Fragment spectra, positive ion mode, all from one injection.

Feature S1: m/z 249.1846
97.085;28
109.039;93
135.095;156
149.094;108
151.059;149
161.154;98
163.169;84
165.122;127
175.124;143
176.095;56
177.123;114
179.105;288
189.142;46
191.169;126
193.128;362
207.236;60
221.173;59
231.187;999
Composition C16H25O2+; not identified further. This scan alone may not settle the call. Some main peaks are unassigned, so the spectrum may be mixed. Observed at 14.2 min.

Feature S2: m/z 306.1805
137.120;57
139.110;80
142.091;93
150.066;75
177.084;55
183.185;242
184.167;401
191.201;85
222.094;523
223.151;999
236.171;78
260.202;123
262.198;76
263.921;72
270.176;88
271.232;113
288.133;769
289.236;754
Ion formula probably C16H24N3O3+. This scan alone may not settle the call. Some main peaks are unassigned, so the spectrum may be mixed. Observed at 14.0 min.

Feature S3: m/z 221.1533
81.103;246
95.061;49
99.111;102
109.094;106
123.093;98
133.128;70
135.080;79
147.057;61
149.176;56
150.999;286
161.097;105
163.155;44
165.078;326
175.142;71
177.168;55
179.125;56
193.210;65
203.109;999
Ion formula probably C14H21O2+. Some main peaks are unassigned, so the spectrum may be mixed. Observed at 13.3 min.

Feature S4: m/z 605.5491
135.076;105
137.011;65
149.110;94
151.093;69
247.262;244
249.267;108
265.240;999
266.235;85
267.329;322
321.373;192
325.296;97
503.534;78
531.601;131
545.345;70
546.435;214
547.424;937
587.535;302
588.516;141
Composition C39H73O4+; not identified further. This scan alone may not settle the call. Observed at 14.1 min.

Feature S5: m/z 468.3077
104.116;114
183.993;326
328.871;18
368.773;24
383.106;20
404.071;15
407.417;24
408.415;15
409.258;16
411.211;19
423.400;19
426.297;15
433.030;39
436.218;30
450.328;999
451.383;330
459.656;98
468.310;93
Composition C22H47NO7P+; not identified further. This scan alone may not settle the call. Some main peaks are unassigned, so the spectrum may be mixed. Observed at 14.3 min.

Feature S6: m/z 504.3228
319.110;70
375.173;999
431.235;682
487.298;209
Ion formula probably C29H47NO4P+. Estimated probability 0.59. Observed at 13.0 min.
Peak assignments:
- 319.110 C17H20O4P+ (C12H27N lost)
- 375.173 C21H28O4P+ (C8H19N lost)
- 431.235 C25H36O4P+ (C4H11N lost)
- 487.298 C29H44O4P+ (NH3 lost)
Candidates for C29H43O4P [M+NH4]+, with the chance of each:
- CC(C)(C)c1cc2c(c(C(C)(C)C)c1)OP(=O)(O)Oc1c(cc(C(C)(C)C)cc1C(C)(C)C)C2, p=47%
- other, p=53%

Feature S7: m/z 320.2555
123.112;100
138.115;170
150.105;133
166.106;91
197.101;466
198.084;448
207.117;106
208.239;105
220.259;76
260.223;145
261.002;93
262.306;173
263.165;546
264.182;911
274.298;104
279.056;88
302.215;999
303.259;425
Ion formula probably C18H35NNaO2+. This ion alone may not settle the call. Observed at 14.8 min.

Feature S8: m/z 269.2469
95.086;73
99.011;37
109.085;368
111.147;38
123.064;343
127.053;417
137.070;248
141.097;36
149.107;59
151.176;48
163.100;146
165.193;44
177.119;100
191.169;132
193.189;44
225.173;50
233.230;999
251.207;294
Composition C17H33O2+; not identified further. This scan alone may not settle the call. Some main peaks are unassigned, so the spectrum may be mixed. Observed at 13.1 min.

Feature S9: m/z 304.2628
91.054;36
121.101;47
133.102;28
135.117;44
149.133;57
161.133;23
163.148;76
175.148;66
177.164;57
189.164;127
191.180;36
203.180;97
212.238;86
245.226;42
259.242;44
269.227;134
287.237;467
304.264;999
Likely formula C20H33NO ([M+H]+, ion C20H34NO+). Estimated probability 0.96. Observed at 13.4 min.
Peak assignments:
- 91.054 C7H7+
- 121.101 C9H13+ (C11H21NO lost)
- 133.102 C10H13+ (C10H21NO lost)
- 135.117 C10H15+ (C10H19NO lost)
- 149.133 C11H17+ (C9H17NO lost)
- 161.133 C12H17+ (C8H17NO lost)
- 163.148 C12H19+ (C8H15NO lost)
- 175.148 C13H19+ (C7H15NO lost)
- 177.164 C13H21+ (C7H13NO lost)
- 189.164 C14H21+ (C6H13NO lost)
- 191.180 C14H23+ (C6H11NO lost)
- 203.180 C15H23+ (C5H11NO lost)
- 212.238 C14H30N+ (C6H4O lost)
- 245.226 C18H29+ (C2H5NO lost)
- 259.242 C19H31+ (CH3NO lost)
- 269.227 C20H29+ (H2O + NH3 lost)
- 287.237 C20H31O+ (NH3 lost)
- 304.264 C20H34NO+ precursor

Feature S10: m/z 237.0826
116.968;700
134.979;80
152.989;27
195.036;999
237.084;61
Probably not a sample metabolite as such: calcium adduct ion, CaC8H21O3S+. Estimated probability 0.93. Observed at 13.3 min.

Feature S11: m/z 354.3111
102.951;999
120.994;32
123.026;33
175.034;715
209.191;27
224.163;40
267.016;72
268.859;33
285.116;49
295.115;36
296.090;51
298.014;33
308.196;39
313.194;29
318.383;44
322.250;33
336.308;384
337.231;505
Reads as siloxane background ion. This scan alone may not settle the call. Estimated probability 0.93. Observed at 14.4 min.

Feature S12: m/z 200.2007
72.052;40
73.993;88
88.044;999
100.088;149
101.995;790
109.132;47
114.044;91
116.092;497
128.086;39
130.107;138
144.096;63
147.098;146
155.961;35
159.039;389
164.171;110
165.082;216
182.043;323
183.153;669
Ion formula probably C12H26NO+. Some main peaks are unassigned, so the spectrum may be mixed. Observed at 13.1 min.

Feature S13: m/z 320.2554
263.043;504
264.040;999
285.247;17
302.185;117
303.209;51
Composition C18H35NNaO2+; not identified further. This ion alone may not settle the call. Observed at 13.7 min.

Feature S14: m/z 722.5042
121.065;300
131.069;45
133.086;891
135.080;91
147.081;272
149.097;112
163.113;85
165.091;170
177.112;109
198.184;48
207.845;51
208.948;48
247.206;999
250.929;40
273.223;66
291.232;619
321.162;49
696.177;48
[M+NH4]+ of C37H68O12; a weak lead is CCCCCCCCCc1ccc(OCCOCCOCCOCCOCCOCCOCCOCCOCCOCCOCCO)cc1 or something close to it. Estimated probability 0.52. Observed at 14.7 min.
Peak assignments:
- 121.065 C8H9O+
- 133.086 C6H13O3+
- 135.080 C9H11O+
- 147.081 C10H11O+
- 149.097 C10H13O+
- 163.113 C11H15O+
- 165.091 C10H13O2+
- 177.112 C8H17O4+
- 198.184 C12H24NO+
- 247.206 C17H27O+
- 291.232 C19H31O2+
Candidates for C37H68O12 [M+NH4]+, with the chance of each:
- CCCCCCCCCc1ccc(OCCOCCOCCOCCOCCOCCOCCOCCOCCOCCOCCO)cc1, p=39%
- CCCCCCC(C)(C)c1ccc(OCCOCCOCCOCCOCCOCCOCCOCCOCCOCCOCCO)cc1, p=5%
- CCC(C)CCC(CC)c1ccc(OCCOCCOCCOCCOCCOCCOCCOCCOCCOCCOCCO)cc1, p=5%
- CCCCCC(C)(CC)c1ccc(OCCOCCOCCOCCOCCOCCOCCOCCOCCOCCOCCO)cc1, p=4%
- other, p=47%

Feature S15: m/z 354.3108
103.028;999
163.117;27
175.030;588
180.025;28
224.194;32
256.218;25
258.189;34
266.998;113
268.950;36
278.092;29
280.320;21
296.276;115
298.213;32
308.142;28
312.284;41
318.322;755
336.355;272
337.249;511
Reads as siloxane background ion. This scan alone may not settle the call. Estimated probability 0.93. Observed at 13.3 min.

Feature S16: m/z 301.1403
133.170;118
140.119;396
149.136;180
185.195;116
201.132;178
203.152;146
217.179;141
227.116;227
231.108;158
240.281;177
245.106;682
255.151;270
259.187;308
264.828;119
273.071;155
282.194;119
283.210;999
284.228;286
Composition C16H22NaO4+; not identified further. This scan alone may not settle the call. Some main peaks are unassigned, so the spectrum may be mixed. Observed at 13.6 min.

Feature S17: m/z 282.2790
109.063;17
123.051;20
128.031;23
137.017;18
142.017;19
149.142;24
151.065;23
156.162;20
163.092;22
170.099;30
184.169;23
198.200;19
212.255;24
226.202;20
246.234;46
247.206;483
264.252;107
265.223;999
Composition C18H36NO+; not identified further. This scan alone may not settle the call. Some main peaks are unassigned, so the spectrum may be mixed. Observed at 13.9 min.

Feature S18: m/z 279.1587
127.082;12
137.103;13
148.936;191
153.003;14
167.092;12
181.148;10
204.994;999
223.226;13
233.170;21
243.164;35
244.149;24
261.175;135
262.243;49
Composition C16H23O4+; not identified further. This scan alone may not settle the call. Some main peaks are unassigned, so the spectrum may be mixed. Observed at 14.4 min.

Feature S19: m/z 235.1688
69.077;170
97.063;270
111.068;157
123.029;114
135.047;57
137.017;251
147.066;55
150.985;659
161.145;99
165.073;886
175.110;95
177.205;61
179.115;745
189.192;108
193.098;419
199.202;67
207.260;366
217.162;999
Composition C15H23O2+; not identified further. This scan alone may not settle the call. Some main peaks are unassigned, so the spectrum may be mixed. Observed at 13.6 min.

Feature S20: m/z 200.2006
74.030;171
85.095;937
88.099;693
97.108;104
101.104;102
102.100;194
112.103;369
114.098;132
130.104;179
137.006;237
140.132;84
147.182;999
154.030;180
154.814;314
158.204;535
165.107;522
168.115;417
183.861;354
Ion formula probably C12H26NO+. Some main peaks are unassigned, so the spectrum may be mixed. Observed at 14.2 min.

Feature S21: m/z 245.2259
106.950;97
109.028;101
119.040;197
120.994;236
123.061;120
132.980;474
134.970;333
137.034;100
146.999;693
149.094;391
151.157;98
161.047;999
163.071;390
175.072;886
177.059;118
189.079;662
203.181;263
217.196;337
Composition C18H29+; not identified further. This scan alone may not settle the call. Some main peaks are unassigned, so the spectrum may be mixed. Observed at 13.9 min.

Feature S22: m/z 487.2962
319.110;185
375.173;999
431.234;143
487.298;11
Tentatively CC(C)(C)c1cc2c(c(C(C)(C)C)c1)OP(=O)(O)Oc1c(cc(C(C)(C)C)cc1C(C)(C)C)C2 (C29H43O4P, [M+H]+). Estimated probability 0.53. Observed at 14.1 min.
Peak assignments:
- 319.110 C17H20O4P+ (C12H24 lost)
- 375.173 C21H28O4P+ (C8H16 lost)
- 431.234 C25H36O4P+ (C4H8 lost)
- 487.298 C29H44O4P+ precursor
Candidates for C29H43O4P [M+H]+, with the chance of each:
- CC(C)(C)c1cc2c(c(C(C)(C)C)c1)OP(=O)(O)Oc1c(cc(C(C)(C)C)cc1C(C)(C)C)C2, p=53%
- CC(C)(C)c1ccc2c(C(C)(C)C)c1Cc1c(C(C)(C)C)ccc(c1C(C)(C)C)OP(=O)(O)O2, p=4%
- COP1(=O)Oc2c(cc(C(C)(C)C)cc2C(C)(C)C)-c2cc(C(C)(C)C)cc(C(C)(C)C)c2O1, p=4%
- CC(C)(C)c1cc2c(c(C(C)(C)C)c1)Cc1c(cc(C(C)(C)C)cc1C(C)(C)C)OP(=O)(O)O2, p=4%
- other, p=35%

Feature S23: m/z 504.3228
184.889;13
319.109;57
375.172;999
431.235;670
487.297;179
Ion formula probably C29H47NO4P+. Estimated probability 0.59. Observed at 14.1 min.
Peak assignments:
- 319.109 C17H20O4P+ (C12H27N lost)
- 375.172 C21H28O4P+ (C8H19N lost)
- 431.235 C25H36O4P+ (C4H11N lost)
- 487.297 C29H44O4P+ (NH3 lost)
Candidates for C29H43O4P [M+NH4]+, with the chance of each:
- CC(C)(C)c1cc2c(c(C(C)(C)C)c1)OP(=O)(O)Oc1c(cc(C(C)(C)C)cc1C(C)(C)C)C2, p=47%
- other, p=53%

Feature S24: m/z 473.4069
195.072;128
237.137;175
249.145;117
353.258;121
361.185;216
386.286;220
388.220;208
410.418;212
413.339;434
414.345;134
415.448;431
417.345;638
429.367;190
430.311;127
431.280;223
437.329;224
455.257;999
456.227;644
Ion formula probably C28H54N2NaO2+. This ion alone may not settle the call. Some main peaks are unassigned, so the spectrum may be mixed. Observed at 14.7 min.

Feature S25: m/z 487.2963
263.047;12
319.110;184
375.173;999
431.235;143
Tentatively CC(C)(C)c1cc2c(c(C(C)(C)C)c1)OP(=O)(O)Oc1c(cc(C(C)(C)C)cc1C(C)(C)C)C2 (C29H43O4P, [M+H]+). Estimated probability 0.54. Observed at 13.0 min.
Peak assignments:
- 319.110 C17H20O4P+ (C12H24 lost)
- 375.173 C21H28O4P+ (C8H16 lost)
- 431.235 C25H36O4P+ (C4H8 lost)
Candidates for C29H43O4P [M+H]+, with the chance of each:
- CC(C)(C)c1cc2c(c(C(C)(C)C)c1)OP(=O)(O)Oc1c(cc(C(C)(C)C)cc1C(C)(C)C)C2, p=54%
- CC(C)(C)c1ccc2c(C(C)(C)C)c1Cc1c(C(C)(C)C)ccc(c1C(C)(C)C)OP(=O)(O)O2, p=4%
- COP1(=O)Oc2c(cc(C(C)(C)C)cc2C(C)(C)C)-c2cc(C(C)(C)C)cc(C(C)(C)C)c2O1, p=4%
- CC(C)(C)c1cc2c(c(C(C)(C)C)c1)Cc1c(cc(C(C)(C)C)cc1C(C)(C)C)OP(=O)(O)O2, p=4%
- other, p=34%

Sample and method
Sample origin: Homo sapiens
Mass spectrometer: LTQ Orbitrap Velos
Sample: method: lipidomics, positive mode; material: Calu-3 2B4 cells; time: 24 hours; treatment: MERS-CoV expressing RFP infection
Study: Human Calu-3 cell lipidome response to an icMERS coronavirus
